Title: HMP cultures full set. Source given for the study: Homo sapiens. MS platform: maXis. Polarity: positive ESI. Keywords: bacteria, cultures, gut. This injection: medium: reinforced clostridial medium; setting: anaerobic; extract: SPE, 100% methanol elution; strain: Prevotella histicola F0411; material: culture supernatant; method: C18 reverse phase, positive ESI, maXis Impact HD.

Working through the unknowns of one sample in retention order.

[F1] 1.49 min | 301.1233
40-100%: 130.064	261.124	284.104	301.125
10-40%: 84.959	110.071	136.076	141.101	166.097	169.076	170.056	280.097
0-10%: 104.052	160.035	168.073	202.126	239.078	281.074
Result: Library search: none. No formula scored well.

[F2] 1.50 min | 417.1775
40-100%: 159.092 [C10H11N2+]	219.110	256.144 [C15H18N3O+ loss of C5H7NO5]	284.139 [C16H18N3O2+ loss of C4H7NO4]	303.099 [C18H13N3O2+•]	320.123 [C15H18N3O5+ loss of C5H7NO]	417.178 [C20H25N4O6+ (precursor)]
10-40%: 125.068	130.063	144.079 [C10H10N+]	220.114	237.124 [C12H17N2O3+ loss of C8H8N2O3]	245.101	321.113
0-10%: 119.050	287.093	392.039	415.249
Result: [M+H]+ of C20H24N4O6; a weak lead is O=C(O)CC(NC(=O)C(Cc1c[nH]c2ccccc12)NC(=O)C1CCCN1)C(=O)O or something close to it.
Ranked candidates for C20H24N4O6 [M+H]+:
- O=C(O)CC(NC(=O)C(Cc1c[nH]c2ccccc12)NC(=O)C1CCCN1)C(=O)O: 0.56
- none of these: 0.44

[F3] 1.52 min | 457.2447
40-100%: 261.123 [C14H17N2O3+ loss of C10H16N2O2]
10-40%: 136.077	197.129 [C10H17N2O2+]	262.128
0-10%: 107.050	113.071 [C5H9N2O+]	124.111	154.075	155.082 [C7H11N2O2+]	169.132	188.109	198.133	233.128 [C13H17N2O2+]	327.126
Result: [M+H]+ of C24H32N4O5; a weak lead is Mabetailiamide, CC(C)C1NC(=O)C2CCCN2C(=O)C(Cc2ccc(O)cc2)NC(=O)C2CCCN2C1=O or something close to it. Likely class: Carboxylic acids and derivatives.
Ranked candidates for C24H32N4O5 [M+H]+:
- Mabetailiamide, CC(C)C1NC(=O)C2CCCN2C(=O)C(Cc2ccc(O)cc2)NC(=O)C2CCCN2C1=O: 0.58
- none of these: 0.42

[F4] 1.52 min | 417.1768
40-100%: 125.072 [C6H9N2O+]	159.090	219.110	237.120	256.143 [C15H18N3O+ loss of C5H7NO5]	284.141 [C18H20O3+•]	303.098 [C15H15N2O5+ loss of C5H10N2O]	320.123 [C15H18N3O5+ loss of C5H7NO]	417.178 [C20H25N4O6+ (precursor)]
10-40%: 115.052	120.082	129.103	130.063	144.078	155.081 [C7H11N2O2+]	169.074 [C11H9N2+]	170.058	220.119 [C9H18NO5+ loss of C11H7N3O]
Result: [M+H]+ of C20H24N4O6; a weak lead is O=C(O)CC(NC(=O)C(Cc1c[nH]c2ccccc12)NC(=O)C1CCCN1)C(=O)O or something close to it.
Ranked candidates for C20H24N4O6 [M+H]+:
- O=C(O)CC(NC(=O)C(Cc1c[nH]c2ccccc12)NC(=O)C1CCCN1)C(=O)O: 0.56
- none of these: 0.44

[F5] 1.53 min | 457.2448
40-100%: 197.128 [C10H17N2O2+]	261.124 [C14H17N2O3+ loss of C10H16N2O2]
10-40%: 136.076 [C8H10NO+]	262.124
0-10%: 107.050 [C7H7O+]	154.073	155.079	169.136	198.132	233.128
Result: [M+H]+ of C24H32N4O5; a weak lead is Mabetailiamide, CC(C)C1NC(=O)C2CCCN2C(=O)C(Cc2ccc(O)cc2)NC(=O)C2CCCN2C1=O or something close to it. Likely class: Carboxylic acids and derivatives.
Ranked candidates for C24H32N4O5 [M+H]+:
- Mabetailiamide, CC(C)C1NC(=O)C2CCCN2C(=O)C(Cc2ccc(O)cc2)NC(=O)C2CCCN2C1=O: 0.59
- none of these: 0.41

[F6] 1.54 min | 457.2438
40-100%: 261.124 [C14H17N2O3+ loss of C10H16N2O2]
10-40%: 136.075 [C8H10NO+]	197.128 [C10H17N2O2+]	262.128
0-10%: 107.047	154.072	155.079	169.133 [C9H17N2O+]	360.690
Result: [M+H]+ of C24H32N4O5; a weak lead is Mabetailiamide, CC(C)C1NC(=O)C2CCCN2C(=O)C(Cc2ccc(O)cc2)NC(=O)C2CCCN2C1=O or something close to it.
Ranked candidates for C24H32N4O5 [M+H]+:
- Mabetailiamide, CC(C)C1NC(=O)C2CCCN2C(=O)C(Cc2ccc(O)cc2)NC(=O)C2CCCN2C1=O: 0.58
- none of these: 0.42

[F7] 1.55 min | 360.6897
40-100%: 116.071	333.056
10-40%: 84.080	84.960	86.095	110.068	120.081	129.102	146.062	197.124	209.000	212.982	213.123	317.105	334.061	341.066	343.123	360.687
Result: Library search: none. No formula scored well. By mass alone: 120.081 C8H10N+, 116.071 C5H10NO2+, 84.080 C5H10N+. Commonly read as 120.081 (phenylalanine immonium), 84.080 (lysine or pipecolate immonium), though other structures fit.

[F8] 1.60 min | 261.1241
40-100%: 116.071 [C5H10NO2+ loss of C9H7NO]	120.081 [C8H10N+ loss of C6H7NO3]	136.076 [C8H10NO+ loss of C6H7NO2]	261.124 [C14H17N2O3+ (precursor)]
10-40%: 107.051	219.113 [C12H15N2O2+ loss of C2H2O]	237.123
0-10%: 98.061 [C5H8NO+ loss of C9H9NO2]	137.082	145.076 [C9H9N2+ loss of C5H8O3]	147.044 [C9H7O2+ loss of C5H10N2O]	154.076	155.080 [C7H11N2O2+ loss of C7H6O]	188.070 [C11H10NO2+ loss of C3H7NO]	203.082 [C11H11N2O2+ loss of C3H6O]	215.110	233.127 [C13H17N2O2+ loss of CO]	245.094
Result: [M+H]+ of C14H16N2O3; probably cyclo(tyrosyl-prolyl), O=C1NC(Cc2ccc(O)cc2)C(=O)N2CCCC12 or a near isomer. Likely class: Carboxylic acids and derivatives.
Ranked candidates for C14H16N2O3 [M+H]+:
- cyclo(tyrosyl-prolyl), O=C1NC(Cc2ccc(O)cc2)C(=O)N2CCCC12: 0.83
- O=C1NC2CCCN(C2=O)C1Cc1ccc(O)cc1: 0.07
- none of these: 0.10

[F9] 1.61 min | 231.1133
40-100%: 158.095 [C11H12N+ loss of C2H3NO2]
10-40%: 130.063	143.074 [C10H9N+•]	156.081 [C11H10N+ loss of C2H5NO2]	159.101	188.071 [C11H10NO2+ loss of C2H5N]	214.087 [C13H12NO2+ loss of NH3]	231.113 [C13H15N2O2+ (precursor)]
0-10%: 129.075	144.079 [C10H10N+ loss of C3H5NO2]	146.057	154.066	157.087	165.020	167.071	168.082	169.087	184.120
Result: Likely Tetrahydroharman-3-carboxylic acid, CC1NC(C(=O)O)Cc2c1[nH]c1ccccc21 (C13H14N2O2, [M+H]+). Likely class: Harmala alkaloids.
Ranked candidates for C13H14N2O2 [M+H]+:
- Tetrahydroharman-3-carboxylic acid, CC1NC(C(=O)O)Cc2c1[nH]c1ccccc21: 0.80
- none of these: 0.20

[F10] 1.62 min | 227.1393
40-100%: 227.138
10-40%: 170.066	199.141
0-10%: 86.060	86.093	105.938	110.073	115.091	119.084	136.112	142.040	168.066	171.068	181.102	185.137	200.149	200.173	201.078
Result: Ion C11H19N2O3+, likely [M+H]+ of C11H18N2O3; structure open.

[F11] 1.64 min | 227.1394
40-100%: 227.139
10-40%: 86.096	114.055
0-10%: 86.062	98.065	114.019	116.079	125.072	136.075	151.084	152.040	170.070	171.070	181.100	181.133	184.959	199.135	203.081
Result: Tentative composition C11H19N2O3+.

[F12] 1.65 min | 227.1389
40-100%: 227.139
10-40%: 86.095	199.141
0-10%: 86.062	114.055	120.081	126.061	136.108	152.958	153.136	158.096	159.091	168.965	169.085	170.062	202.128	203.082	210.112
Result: Ion C11H19N2O3+, likely [M+H]+ of C11H18N2O3; structure open.

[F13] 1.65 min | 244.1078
40-100%: 130.066 [C9H8N+ loss of C4H6N2O2]
10-40%: 86.096	197.122
0-10%: 76.040 [C2H6NO2+ loss of C11H8N2]	96.052	96.080 [C6H10N+ loss of C7H4N2O2]	98.061	113.035 [C4H5N2O2+ loss of C9H9N]	120.077	125.068	132.077	135.014	165.072	182.143	201.031	216.146	218.145	227.139
Result: Tentative composition C13H14N3O2+.
Ranked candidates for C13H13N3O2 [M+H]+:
- 5-(1H-indol-3-ylmethyl)-3-methylimidazolidine-2,4-dione, CN1C(=O)NC(Cc2c[nH]c3ccccc23)C1=O: 0.17
- none of these: 0.83

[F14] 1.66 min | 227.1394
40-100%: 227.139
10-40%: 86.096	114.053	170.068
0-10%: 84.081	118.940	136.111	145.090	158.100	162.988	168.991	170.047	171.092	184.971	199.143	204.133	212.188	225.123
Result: Ion formula C11H19N2O3+; adduct and structure open. This scan alone may not settle the call.

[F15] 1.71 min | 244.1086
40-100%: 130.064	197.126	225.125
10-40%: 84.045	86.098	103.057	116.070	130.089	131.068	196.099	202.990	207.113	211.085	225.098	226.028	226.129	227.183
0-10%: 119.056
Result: Tentative composition C13H14N3O2+. This scan alone may not settle the call.
